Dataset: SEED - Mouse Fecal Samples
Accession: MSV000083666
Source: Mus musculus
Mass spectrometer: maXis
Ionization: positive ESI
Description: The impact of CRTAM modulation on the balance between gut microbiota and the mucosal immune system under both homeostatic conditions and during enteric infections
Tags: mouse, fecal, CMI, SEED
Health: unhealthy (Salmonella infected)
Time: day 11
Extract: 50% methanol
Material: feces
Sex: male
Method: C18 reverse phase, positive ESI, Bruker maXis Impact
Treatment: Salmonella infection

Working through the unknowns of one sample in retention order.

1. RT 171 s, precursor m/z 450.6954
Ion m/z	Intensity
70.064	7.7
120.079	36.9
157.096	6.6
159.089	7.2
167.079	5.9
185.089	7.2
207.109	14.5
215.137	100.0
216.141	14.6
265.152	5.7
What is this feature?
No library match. Formula: undetermined. Fragments with one fitting formula: 70.064 C4H8N+.

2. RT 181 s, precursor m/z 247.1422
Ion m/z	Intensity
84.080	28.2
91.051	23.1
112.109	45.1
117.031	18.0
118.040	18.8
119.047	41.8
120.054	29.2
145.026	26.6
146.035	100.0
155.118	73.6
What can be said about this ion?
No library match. Formula: undetermined. Fragments with one fitting formula: 84.080 C5H10N+.

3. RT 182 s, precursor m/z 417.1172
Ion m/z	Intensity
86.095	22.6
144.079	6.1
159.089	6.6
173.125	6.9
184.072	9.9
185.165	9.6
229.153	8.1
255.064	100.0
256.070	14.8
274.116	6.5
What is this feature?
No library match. Formula: undetermined. Losses from the precursor: C6H10O5 to 255.064. Fragments with one fitting formula: 86.095 C5H12N+.

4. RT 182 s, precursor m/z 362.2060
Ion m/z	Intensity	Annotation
70.063	15.9
86.095	33.3	C5H12N+
116.070	27.8	C5H10NO2+
120.079	100.0	C8H10N+
183.111	16.8	C9H15N2O2+
201.121	31.4	C9H17N2O3+
203.119	13.1
215.137	25.2	C10H19N2O3+
247.141	26.4	C14H19N2O2+
285.073	17.8
Best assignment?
Best ion formula, uncertain: C19H28N3O4+. Confidence 0.56.

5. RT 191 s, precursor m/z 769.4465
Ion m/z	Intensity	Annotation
183.148	10.9	C10H19N2O+
203.101	100.0
211.143	12.0	C11H19N2O2+
240.133	19.2	C11H18N3O3+
258.144	13.6
339.201	15.8
413.238	54.4
414.241	12.2
567.350	10.5
769.444	19.9	C35H61N8O11+ precursor
Identity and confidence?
Best ion formula, uncertain: C35H61N8O11+. Confidence 0.69.

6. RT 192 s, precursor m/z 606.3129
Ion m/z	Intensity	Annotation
136.074	19.7	C8H10NO+
215.137	100.0	C10H19N2O3+
216.140	9.6
250.143	18.3
265.115	24.4	C13H17N2O4+
267.168	25.0	C14H23N2O3+
287.053	44.6
293.113	24.2
294.116	11.7
445.235	21.8	C22H37O9+
What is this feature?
Ion C29H44N5O9+, likely [M+H]+ of C29H43N5O9; structure open. Class: Polypeptides. A better scan would help confirm this. Confidence 0.90.
Chance of each structure for C29H43N5O9 [M+H]+: CC(C)C(NC(=O)C1CCCN1C(=O)C(NC(=O)C(CCC(=O)O)NC(=O)C(N)Cc1ccc(O)cc1)C(C)C)C(=O)O (in silico) 0.16 | not listed 0.84

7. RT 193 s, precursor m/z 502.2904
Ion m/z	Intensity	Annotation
137.058	20.4	C8H9O2+
235.142	14.9	C13H19N2O2+
236.126	100.0	C13H18NO3+
237.129	14.8
250.143	5.9	C14H20NO3+
306.217	13.2
307.201	11.8
324.228	9.1	C22H30NO+
485.261	7.6	C27H37N2O6+ (loss of NH3)
502.290	46.1	C27H40N3O6+ precursor
Best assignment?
Best ion formula, uncertain: C27H40N3O6+. Confidence 0.60.
Chance of each structure for C27H39N3O6 [M+H]+: COc1cc(CCC(=O)NCCCN(CCCCN)C(=O)CCc2ccc(O)c(OC)c2)ccc1O (in silico) 0.09 | COc1cc(CCC(=O)NCCCCNCCCNC(=O)CCc2ccc(O)c(OC)c2)ccc1O (in silico) 0.04 | not listed 0.87

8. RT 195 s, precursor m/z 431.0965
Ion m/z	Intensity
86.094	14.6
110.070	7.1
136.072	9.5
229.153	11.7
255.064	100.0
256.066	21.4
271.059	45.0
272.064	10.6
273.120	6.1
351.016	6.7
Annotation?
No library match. Formula: undetermined. Losses from the precursor: C6H8O6 to 255.064. Fragments with one fitting formula: 86.094 C5H12N+.

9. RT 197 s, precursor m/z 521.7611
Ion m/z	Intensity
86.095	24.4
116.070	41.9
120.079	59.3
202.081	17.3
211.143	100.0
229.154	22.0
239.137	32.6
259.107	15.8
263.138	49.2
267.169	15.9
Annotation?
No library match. Formula: undetermined. Fragments with one fitting formula: 116.070 C5H10NO2+, 86.095 C5H12N+.

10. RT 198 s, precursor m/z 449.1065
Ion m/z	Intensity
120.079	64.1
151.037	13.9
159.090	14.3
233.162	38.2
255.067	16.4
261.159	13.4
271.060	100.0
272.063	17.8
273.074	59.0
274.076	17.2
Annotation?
Ion formula C21H21O11+; adduct and structure open.

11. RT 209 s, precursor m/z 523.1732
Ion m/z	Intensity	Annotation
120.079	12.0	C8H10N+
145.026	18.4	C9H5O2+
177.053	100.0	C10H9O3+
178.055	16.7
248.126	14.9	C14H18NO3+
250.143	17.4
257.010	7.7	C10H9O6S+
265.156	8.1
267.170	27.4
301.068	25.1
Annotation?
Ion C24H31N2O9S+, likely [M+H]+ of C24H30N2O9S; structure open. Class: Cinnamic acids and derivatives. A better scan would help confirm this. Confidence 0.91.
Chance of each structure for C24H30N2O9S [M+H]+: COc1cc(CCC(=O)NCCCCNC(=O)C=Cc2ccc(OS(=O)(=O)O)c(OC)c2)ccc1O (in silico) 0.17 | not listed 0.83

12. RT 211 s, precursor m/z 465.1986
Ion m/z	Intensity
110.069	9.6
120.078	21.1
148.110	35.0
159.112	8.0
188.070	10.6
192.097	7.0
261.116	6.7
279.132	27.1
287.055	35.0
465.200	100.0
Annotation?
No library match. Formula: undetermined.

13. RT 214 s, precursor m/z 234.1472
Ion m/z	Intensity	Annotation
147.066	38.7
148.074	72.0	C9H10NO+ (loss of C5H10O)
150.089	47.4	C9H12NO+ (loss of C5H8O)
162.089	35.3	C10H12NO+ (loss of C4H8O)
173.082	33.6
188.105	100.0	C12H14NO+ (loss of C2H6O)
192.137	42.9	C12H18NO+ (loss of C2H2O)
204.100	42.6	C12H14NO2+ (loss of C2H6)
216.136	56.1	C14H18NO+ (loss of H2O)
234.147	48.3	C14H20NO2+ precursor
Which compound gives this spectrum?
Ion formula C14H20NO2+; adduct and structure open. A better scan would help confirm this. Confidence 0.91.

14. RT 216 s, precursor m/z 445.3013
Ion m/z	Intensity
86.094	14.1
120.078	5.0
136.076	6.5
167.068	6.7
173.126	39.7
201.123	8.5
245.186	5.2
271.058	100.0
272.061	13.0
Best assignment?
Ion formula C21H41N4O6+; adduct and structure open. A better scan would help confirm this. Much of the strong signal is not assigned to this ion.

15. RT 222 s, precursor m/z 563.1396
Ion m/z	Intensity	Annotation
118.086	6.1
137.058	25.9	C8H9O2+
151.037	100.0	C8H7O3+
152.040	15.7
179.069	23.0	C10H11O3+
263.136	4.1
271.058	9.4	C15H11O5+
315.032	4.1	C12H11O10+
560.318	4.8
Annotation?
Best ion formula, uncertain: C26H27O14+. Confidence 0.59.

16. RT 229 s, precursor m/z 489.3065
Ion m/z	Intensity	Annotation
86.095	41.9	C5H12N+
104.052	32.3
116.069	27.1	C5H10NO2+
120.079	85.8	C8H10N+
199.178	26.9	C11H23N2O+
229.152	65.2	C11H21N2O3+
233.164	100.0	C14H21N2O+
234.167	22.9
261.158	53.3	C15H21N2O2+
263.138	19.9
Best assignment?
Ion C26H41N4O5+, likely [M+H]+ of C26H40N4O5; structure open. Confidence 0.76.

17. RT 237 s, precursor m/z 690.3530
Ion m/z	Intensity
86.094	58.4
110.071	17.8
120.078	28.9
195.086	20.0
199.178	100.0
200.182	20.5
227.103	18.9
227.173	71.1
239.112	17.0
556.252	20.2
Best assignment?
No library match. Formula: undetermined. Fragments with one fitting formula: 86.094 C5H12N+.

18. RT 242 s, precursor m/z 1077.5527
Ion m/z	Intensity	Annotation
133.047	12.4	C5H9O4+
141.016	15.5	C6H5O4+
381.313	9.3	C27H41O+
421.345	72.5
422.349	18.9
439.356	100.0	C30H47O2+
440.359	29.2
457.367	38.7	C30H49O3+
458.370	14.7
615.389	9.9	C29H59O13+
Which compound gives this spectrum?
Tentatively CC1(C)CC2C3=CCC4C5(C)CCC(OC6OC(C(=O)O)C(O)C(O)C6OC6OC(CO)C(O)C(O)C6O)C(C)(CO)C5CCC4(C)C3(C)CCC2(C)C(OC2OCC(O)C(OC3OCC(O)C(O)C3O)C2O)C1O or a related isomer (C52H84O23, [M+H]+). Confidence 0.52.

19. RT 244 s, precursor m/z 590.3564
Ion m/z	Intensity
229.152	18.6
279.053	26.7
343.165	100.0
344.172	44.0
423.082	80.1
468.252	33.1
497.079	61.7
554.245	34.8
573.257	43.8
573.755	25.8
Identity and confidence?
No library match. Formula: undetermined.

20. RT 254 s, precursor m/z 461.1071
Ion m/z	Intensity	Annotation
84.043	4.9
102.053	6.4
130.048	20.3
148.059	12.2
285.074	100.0	C16H13O5+
286.078	19.2
Best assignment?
Ion C22H21O11+, likely [M+H]+ of C22H20O11; structure open. Confidence 0.74.
Chance of each structure for C22H20O11 [M+H]+: Oroxyloside, COc1c(OC2OC(C(=O)O)C(O)C(O)C2O)cc2oc(-c3ccccc3)cc(=O)c2c1O 0.30 | Acacetin 7-O-glucuronide, COc1ccc(-c2cc(=O)c3c(O)cc(OC4OC(C(=O)O)C(O)C(O)C4O)cc3o2)cc1 0.07 | Wogonoside, COc1c(OC2OC(C(=O)O)C(O)C(O)C2O)cc(O)c2c(=O)cc(-c3ccccc3)oc12 0.04 | not listed 0.59

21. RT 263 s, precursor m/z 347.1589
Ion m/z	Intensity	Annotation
136.074	44.2	C8H10NO+
138.053	33.5	C7H8NO2+
148.074	31.9	C9H10NO+
162.090	56.4	C10H12NO+
174.091	100.0	C11H12NO+
190.085	41.6	C11H12NO2+
203.116	44.3	C12H15N2O+
215.115	36.5	C13H15N2O+
231.111	63.4	C13H15N2O2+
269.127	48.9	C16H17N2O2+ (loss of C2H6O3)
Identity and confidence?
Best ion formula, uncertain: C18H23N2O5+. Confidence 0.75.

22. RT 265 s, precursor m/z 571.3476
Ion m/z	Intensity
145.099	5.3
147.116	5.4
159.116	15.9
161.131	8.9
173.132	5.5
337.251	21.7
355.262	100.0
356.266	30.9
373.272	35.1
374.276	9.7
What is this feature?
Ion C30H51O10+, likely [M+H]+ of C30H50O10; structure open. Much of the strong signal is not assigned to this ion.

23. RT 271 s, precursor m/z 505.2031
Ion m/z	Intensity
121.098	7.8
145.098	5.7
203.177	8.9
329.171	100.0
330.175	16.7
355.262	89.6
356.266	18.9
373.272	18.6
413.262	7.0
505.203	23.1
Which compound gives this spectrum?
Ion C24H34NaO10+, likely [M+Na]+ of C24H34O10; structure open. Much of the strong signal is not assigned to this ion.

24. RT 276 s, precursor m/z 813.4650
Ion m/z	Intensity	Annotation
141.017	52.3	C6H5O4+
149.131	25.0	C11H17+
163.059	28.6	C6H11O5+
189.162	24.9	C14H21+
207.172	37.4	C14H23O+
421.345	65.2
439.355	100.0	C30H47O2+
440.361	39.0
457.366	43.9	C30H49O3+
458.370	20.9
What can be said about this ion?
Tentatively Kudzusaponin SA1, CC1(C)CC2C3=CCC4C5(C)CCC(OC6OC(C(=O)O)C(O)C(O)C6OC6OC(CO)C(O)C(O)C6O)C(C)(CO)C5CCC4(C)C3(C)CCC2(C)C(O)C1O or a related isomer (C42H68O15, [M+H]+). Confidence 0.52.
Chance of each structure for C42H68O15 [M+H]+: Kudzusaponin SA1, CC1(C)CC2C3=CCC4C5(C)CCC(OC6OC(C(=O)O)C(O)C(O)C6OC6OC(CO)C(O)C(O)C6O)C(C)(CO)C5CCC4(C)C3(C)CCC2(C)C(O)C1O 0.35 | CC1(CO)CCC2(CO)C(O)CC3(C)C(=CCC4C5(C)CCC(OC6OC(C(=O)O)C(O)C(OC7OC(CO)C(O)C(O)C7O)C6O)C(C)(C)C5CCC43C)C2C1 0.04 | CC1(CO)CC(O)C2(C)CCC3(C)C(=CCC4C5(C)CCC(OC6OC(C(=O)O)C(O)C(O)C6OC6OC(CO)C(O)C(O)C6O)C(C)(CO)C5CCC43C)C2C1 0.04 | not listed 0.57

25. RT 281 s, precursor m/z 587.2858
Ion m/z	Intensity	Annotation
343.163	46.9
344.174	15.1	C22H22N3O+
360.206	18.8
404.195	24.2
419.217	28.2
462.201	100.0
463.208	97.8	C28H31O6+
464.216	39.0
487.277	12.9
587.288	25.2
Best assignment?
Best ion formula, uncertain: C33H39N4O6+. Class: Tetrapyrroles and derivatives. Confidence 0.74.
Chance of each structure for C33H38N4O6 [M+H]+: C=CC1=C(C)C(=O)NC1=CC1=NC(=Cc2[nH]c(CC3NC(=O)C(CC)=C3C)c(C)c2CCC(=O)O)C(CCC(=O)O)=C1C (in silico) 0.10 | not listed 0.90

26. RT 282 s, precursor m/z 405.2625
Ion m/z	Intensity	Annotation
183.114	25.7	C14H15+
209.131	42.6	C16H17+
227.141	34.1	C16H19O+
241.157	40.8	C17H21O+
253.157	25.5
268.180	55.2
333.219	23.2	C24H29O+ (loss of H8O4)
351.231	43.0	C24H31O2+ (loss of 3 H2O)
369.241	100.0	C24H33O3+ (loss of 2 H2O)
370.244	26.2
Identity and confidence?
Tentatively 7alpha,12alpha-dihydroxy-3-oxochol-4-en-24-oate, CC(CCC(=O)O)C1CCC2C3C(O)CC4=CC(=O)CCC4(C)C3CC(O)C12C or a related isomer (C24H36O5, [M+H]+). Class: Steroids and steroid derivatives. Confidence 0.51.
Chance of each structure for C24H36O5 [M+H]+: 7alpha,12alpha-dihydroxy-3-oxochol-4-en-24-oate, CC(CCC(=O)O)C1CCC2C3C(O)CC4=CC(=O)CCC4(C)C3CC(O)C12C 0.36 | 3alpha,12alpha-Dihydroxy-6-oxo-5beta-chol-7-en-24-oic Acid, CC(CCC(=O)O)C1CCC2C3=CC(=O)C4CC(O)CCC4(C)C3CC(O)C21C 0.12 | not listed 0.52

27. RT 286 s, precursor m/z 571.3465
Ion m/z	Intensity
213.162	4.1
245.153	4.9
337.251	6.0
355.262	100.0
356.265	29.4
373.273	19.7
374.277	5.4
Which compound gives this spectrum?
Ion C30H51O10+, likely [M+H]+ of C30H50O10; structure open. Much of the strong signal is not assigned to this ion.

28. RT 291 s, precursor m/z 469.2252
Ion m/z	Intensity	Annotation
97.063	22.2	C6H9O+
109.063	23.0	C7H9O+
159.114	20.5	C12H15+
175.110	18.7	C12H15O+
217.156	18.2	C15H21O+
235.167	26.3	C15H23O2+
335.236	31.7	C21H35OS+
353.246	57.1	C21H37O2S+
371.257	100.0	C24H35O3+ (loss of H2O4S)
372.260	33.3
Best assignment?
Ion C24H37O7S+, likely [M+H]+ of C24H36O7S; structure open. Class: Steroids and steroid derivatives. Confidence 0.86.

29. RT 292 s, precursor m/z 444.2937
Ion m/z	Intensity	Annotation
81.069	7.7	C6H9+
84.043	38.3	C4H6NO+
95.084	13.2	C7H11+
102.053	30.9	C4H8NO2+
130.047	100.0	C5H8NO3+
135.114	9.9	C10H15+
147.116	10.6	C11H15+
148.058	90.9	C5H10NO4+
149.063	8.2
279.230	17.9	C18H31O2+
Identity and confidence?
Tentatively 2-(17-carboxyheptadecanoylamino)pentanedioic acid, O=C(O)CCCCCCCCCCCCCCCCC(=O)NC(CCC(=O)O)C(=O)O or a related isomer (C23H41NO7, [M+H]+). Class: Carboxylic acids and derivatives. Confidence 0.52.
Chance of each structure for C23H41NO7 [M+H]+: 2-(17-carboxyheptadecanoylamino)pentanedioic acid, O=C(O)CCCCCCCCCCCCCCCCC(=O)NC(CCC(=O)O)C(=O)O 0.17 | O=C(O)CCC(NC(=O)CCCCCCCC1OC1CCCCCCCCO)C(=O)O (in silico) 0.05 | CCCCCCC(O)CC1OC1CCCCCCCC(=O)NC(CCC(=O)O)C(=O)O (in silico) 0.04 | not listed 0.74

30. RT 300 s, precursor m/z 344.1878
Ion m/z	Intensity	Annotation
95.084	4.6	C7H11+
139.019	11.8	C7H7OS+
155.141	9.6	C10H19O+
222.184	47.0	C14H24NO+
223.169	7.5	C14H23O2+
239.145	100.0	C14H23OS+
240.150	13.6
240.194	11.2	C14H26NO2+
280.171	5.7	C16H26NOS+ (loss of CH2O2 + H2O)
344.187	7.5	C17H30NO4S+ precursor
Annotation?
Best ion formula, uncertain: C17H30NO4S+. Confidence 0.57.

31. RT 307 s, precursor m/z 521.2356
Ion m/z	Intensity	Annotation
147.116	6.7	C11H15+
184.074	8.7
261.029	7.5
279.038	8.8
335.028	13.2
345.203	100.0
346.206	15.8
445.226	7.1
498.736	8.2
518.344	14.1
What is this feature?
Ion C25H38NaO10+, likely [M+Na]+ of C25H38O10; structure open. A better scan would help confirm this. Confidence 0.91.

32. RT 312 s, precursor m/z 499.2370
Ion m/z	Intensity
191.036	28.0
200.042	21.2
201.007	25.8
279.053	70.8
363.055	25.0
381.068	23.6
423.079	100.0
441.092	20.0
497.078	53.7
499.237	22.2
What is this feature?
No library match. Formula: undetermined.

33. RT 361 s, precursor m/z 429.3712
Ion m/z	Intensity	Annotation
137.095	12.8	C9H13O+
163.074	5.2	C10H11O2+
165.089	100.0	C10H13O2+
166.093	11.8
Best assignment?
Ion C29H49O2+, likely [M+H]+ of C29H48O2; structure open. Class: Prenol lipids. Confidence 0.85.
Chance of each structure for C29H48O2 [M+H]+: Cc1c(C)c2c(c(C)c1O)CCC(C)(C=CCC(C)CCCC(C)CCCC(C)C)O2 0.19 | Cc1c(C)c2c(c(C)c1O)CCC(C)(CCCC(C)CCCC(C)CCC1CC1C)O2 0.05 | C=C(C)C(CCC(C)CCCC(C)C)CCC1(C)CCc2c(C)c(O)c(C)c(C)c2O1 0.04 | CCCCCCCCCCCCCC=CCC1(C)CCc2c(C)c(O)c(C)c(C)c2O1 0.03 | not listed 0.69

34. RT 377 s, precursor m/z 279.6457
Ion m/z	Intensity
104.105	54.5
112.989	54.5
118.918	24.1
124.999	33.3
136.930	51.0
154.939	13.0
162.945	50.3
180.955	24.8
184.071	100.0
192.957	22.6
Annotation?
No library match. Formula: undetermined.
